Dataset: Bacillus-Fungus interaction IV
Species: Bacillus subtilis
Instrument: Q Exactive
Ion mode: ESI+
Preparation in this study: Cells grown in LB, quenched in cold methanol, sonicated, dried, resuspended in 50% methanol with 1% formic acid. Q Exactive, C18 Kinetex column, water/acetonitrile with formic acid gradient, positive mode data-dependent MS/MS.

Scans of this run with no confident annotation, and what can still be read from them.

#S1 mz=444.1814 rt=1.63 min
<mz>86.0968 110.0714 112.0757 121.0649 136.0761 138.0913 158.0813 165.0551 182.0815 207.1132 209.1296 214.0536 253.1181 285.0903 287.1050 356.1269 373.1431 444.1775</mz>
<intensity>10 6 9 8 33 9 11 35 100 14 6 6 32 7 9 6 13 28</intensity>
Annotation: Small ions: 158.0813 C7H12NO3+, 138.0913 C8H12NO+, 136.0761 C8H10NO+, 121.0649 C8H9O+, 112.0757 C6H10NO+, 110.0714 C5H8N3+, 86.0968 C5H12N+. Commonly read as 136.0761 (tyrosine immonium), though other structures fit. Tentative formulas, best first: C19H30N3O7S+ (score 0.19, explains 96%).

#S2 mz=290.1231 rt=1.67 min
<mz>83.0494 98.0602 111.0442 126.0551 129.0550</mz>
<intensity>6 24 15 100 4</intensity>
<ann>"C5H7O+" "C5H8NO+" "C6H7O2+" "C6H8NO2+" ""</ann>
Annotation: Ion formula probably C12H20NO7+.

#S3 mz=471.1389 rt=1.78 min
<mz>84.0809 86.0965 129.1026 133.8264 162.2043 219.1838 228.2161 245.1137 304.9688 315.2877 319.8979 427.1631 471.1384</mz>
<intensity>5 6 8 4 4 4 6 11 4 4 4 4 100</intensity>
<ann>"C5H10N+" "C5H12N+" "C6H13N2O+" "" "" "" "" "C10H17N2O5+" "" "" "" "" "C18H28KN2O10+ (precursor)"</ann>
Annotation: Ion formula probably C18H28KN2O10+. This ion alone may not settle the call.
